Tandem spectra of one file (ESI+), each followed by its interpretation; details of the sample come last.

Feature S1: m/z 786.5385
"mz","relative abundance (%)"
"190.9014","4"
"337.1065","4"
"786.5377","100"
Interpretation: Best ion formula, uncertain: C44H78NNaO7P+. Another ion of the same compound would help confirm this. RT = 576 s

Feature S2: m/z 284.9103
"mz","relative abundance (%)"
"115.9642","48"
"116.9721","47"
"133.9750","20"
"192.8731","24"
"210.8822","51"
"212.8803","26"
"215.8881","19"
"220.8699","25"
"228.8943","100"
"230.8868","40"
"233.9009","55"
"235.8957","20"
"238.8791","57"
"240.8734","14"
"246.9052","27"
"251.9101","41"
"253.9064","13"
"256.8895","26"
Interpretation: Reads as inorganic or metal-containing ion. Estimated probability 0.80. RT = 627 s

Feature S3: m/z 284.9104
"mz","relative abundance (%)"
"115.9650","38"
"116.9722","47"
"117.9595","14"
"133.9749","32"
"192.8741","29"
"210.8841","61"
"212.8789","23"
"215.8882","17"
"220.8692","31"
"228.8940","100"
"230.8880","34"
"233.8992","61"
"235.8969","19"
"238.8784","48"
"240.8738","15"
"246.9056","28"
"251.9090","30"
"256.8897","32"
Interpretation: Reads as inorganic or metal-containing ion. Estimated probability 0.80. RT = 660 s

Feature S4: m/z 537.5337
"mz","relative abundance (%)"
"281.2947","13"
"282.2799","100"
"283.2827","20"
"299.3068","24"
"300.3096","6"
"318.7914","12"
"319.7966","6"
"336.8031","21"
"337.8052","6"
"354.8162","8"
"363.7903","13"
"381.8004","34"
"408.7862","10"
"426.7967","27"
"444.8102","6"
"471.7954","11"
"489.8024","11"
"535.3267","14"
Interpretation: Tentatively N-[2-(hexadecanoylamino)ethyl]hexadecanamide, CCCCCCCCCCCCCCCC(=O)NCCNC(=O)CCCCCCCCCCCCCCC or a related isomer (C34H68N2O2, [M+H]+). Much of the strong signal is not assigned to this ion. RT = 676 s

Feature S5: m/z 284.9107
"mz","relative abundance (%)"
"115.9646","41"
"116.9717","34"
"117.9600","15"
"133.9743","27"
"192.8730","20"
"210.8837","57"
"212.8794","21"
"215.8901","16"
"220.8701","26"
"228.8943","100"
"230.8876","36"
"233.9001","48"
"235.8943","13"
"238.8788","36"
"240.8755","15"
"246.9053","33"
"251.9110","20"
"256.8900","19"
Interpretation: Reads as inorganic or metal-containing ion. Estimated probability 0.80. RT = 691 s

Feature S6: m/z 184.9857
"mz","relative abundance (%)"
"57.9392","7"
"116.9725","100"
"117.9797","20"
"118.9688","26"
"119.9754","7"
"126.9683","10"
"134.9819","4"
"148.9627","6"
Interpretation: Reads as inorganic or metal-containing ion. Estimated probability 0.80. RT = 702 s

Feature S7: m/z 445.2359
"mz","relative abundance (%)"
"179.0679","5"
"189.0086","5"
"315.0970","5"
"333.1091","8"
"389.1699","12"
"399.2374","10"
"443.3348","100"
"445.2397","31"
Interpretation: Best ion formula, uncertain: C20H39NaO7P+. Much of the strong signal is not assigned to this ion. RT = 712 s

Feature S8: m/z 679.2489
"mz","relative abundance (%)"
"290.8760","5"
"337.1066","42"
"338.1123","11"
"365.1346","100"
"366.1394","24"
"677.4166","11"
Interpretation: Candidate ion formulas, none certain: C29H43O18+ (score 0.27, explains 82%). RT = 716 s

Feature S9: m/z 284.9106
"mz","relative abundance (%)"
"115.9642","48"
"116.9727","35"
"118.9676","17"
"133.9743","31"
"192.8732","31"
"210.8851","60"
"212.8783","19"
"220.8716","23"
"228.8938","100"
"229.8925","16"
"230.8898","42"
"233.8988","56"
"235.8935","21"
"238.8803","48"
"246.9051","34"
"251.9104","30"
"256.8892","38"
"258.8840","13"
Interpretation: Reads as inorganic or metal-containing ion. Estimated probability 0.80. RT = 723 s

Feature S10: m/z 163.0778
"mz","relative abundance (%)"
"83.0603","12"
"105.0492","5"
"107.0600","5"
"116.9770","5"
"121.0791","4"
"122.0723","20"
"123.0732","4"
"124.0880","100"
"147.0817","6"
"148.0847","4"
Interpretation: Best ion formula, uncertain: C10H11O2+. Much of the strong signal is not assigned to this ion. RT = 728 s

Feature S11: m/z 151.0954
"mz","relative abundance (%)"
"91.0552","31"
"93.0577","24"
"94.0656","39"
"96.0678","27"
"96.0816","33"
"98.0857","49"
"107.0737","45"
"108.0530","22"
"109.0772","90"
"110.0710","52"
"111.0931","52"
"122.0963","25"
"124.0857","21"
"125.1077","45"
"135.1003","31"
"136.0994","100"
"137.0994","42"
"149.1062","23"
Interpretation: Mass differences fit HCN to 124.0857. Fragments with one fitting formula: 135.1003 C6H15O3+. RT = 729 s

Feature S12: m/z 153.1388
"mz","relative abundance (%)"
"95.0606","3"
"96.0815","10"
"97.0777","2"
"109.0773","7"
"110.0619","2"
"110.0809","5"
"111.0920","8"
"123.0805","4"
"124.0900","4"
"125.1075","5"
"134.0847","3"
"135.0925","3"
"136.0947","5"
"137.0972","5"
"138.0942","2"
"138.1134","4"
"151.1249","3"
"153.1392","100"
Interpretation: The ion is C9H17N2+. RT = 730 s

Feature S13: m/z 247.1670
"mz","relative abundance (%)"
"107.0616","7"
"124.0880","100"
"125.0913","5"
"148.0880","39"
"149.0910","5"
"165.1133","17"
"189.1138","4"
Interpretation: Best ion formula, uncertain: C12H19N6+. Estimated probability 0.74. RT = 731 s.
Peaks: m/z 107.0616 C6H7N2+ | m/z 124.0880 C6H10N3+ | m/z 148.0880 C8H10N3+ (C4H9N3 lost) | m/z 165.1133 C8H13N4+ (C4H6N2 lost) | m/z 189.1138 C10H13N4+ (C2H6N2 lost)

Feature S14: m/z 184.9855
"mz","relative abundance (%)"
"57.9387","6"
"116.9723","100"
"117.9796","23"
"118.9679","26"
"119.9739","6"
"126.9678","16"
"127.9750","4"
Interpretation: Reads as inorganic or metal-containing ion. Estimated probability 0.80. RT = 732 s

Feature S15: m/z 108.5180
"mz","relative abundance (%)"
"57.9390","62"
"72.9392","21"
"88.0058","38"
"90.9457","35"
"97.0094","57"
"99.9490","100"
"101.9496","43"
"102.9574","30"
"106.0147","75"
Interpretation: Reads as inorganic or metal-containing ion. This scan alone may not settle the call. Estimated probability 0.78. RT = 734 s

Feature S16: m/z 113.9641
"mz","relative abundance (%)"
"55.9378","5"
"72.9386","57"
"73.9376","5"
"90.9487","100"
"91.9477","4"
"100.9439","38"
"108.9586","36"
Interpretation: Reads as inorganic or metal-containing ion. Estimated probability 0.80. RT = 742 s

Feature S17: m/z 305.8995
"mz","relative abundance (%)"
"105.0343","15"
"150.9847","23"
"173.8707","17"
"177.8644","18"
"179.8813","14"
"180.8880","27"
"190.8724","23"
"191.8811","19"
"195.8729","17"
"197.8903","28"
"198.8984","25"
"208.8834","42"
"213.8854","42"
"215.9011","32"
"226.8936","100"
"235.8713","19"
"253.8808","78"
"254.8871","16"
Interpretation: Reads as inorganic or metal-containing ion. Estimated probability 0.80. RT = 742 s

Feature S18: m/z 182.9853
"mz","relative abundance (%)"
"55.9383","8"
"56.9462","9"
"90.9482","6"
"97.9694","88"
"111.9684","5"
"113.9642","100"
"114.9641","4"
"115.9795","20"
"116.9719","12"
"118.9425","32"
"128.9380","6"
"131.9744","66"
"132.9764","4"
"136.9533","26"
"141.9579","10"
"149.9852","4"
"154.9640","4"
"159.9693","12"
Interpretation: Reads as inorganic or metal-containing ion. Estimated probability 0.80. RT = 744 s

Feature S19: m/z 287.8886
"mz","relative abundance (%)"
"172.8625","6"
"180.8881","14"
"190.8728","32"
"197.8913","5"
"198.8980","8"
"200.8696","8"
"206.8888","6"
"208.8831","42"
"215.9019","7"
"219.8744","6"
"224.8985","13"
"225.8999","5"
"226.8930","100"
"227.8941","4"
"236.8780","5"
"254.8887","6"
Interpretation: Reads as inorganic or metal-containing ion. Estimated probability 0.80. RT = 746 s

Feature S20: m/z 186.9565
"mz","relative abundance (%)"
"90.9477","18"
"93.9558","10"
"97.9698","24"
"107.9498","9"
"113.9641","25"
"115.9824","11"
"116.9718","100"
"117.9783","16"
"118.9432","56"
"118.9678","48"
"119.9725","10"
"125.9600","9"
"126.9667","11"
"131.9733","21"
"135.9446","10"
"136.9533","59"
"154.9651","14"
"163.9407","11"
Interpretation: Reads as inorganic or metal-containing ion. Estimated probability 0.80. RT = 747 s

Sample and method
Instrument: maXis
Sample: run type: blank; method: C18 RP-UPLC maXis Impact positive mode
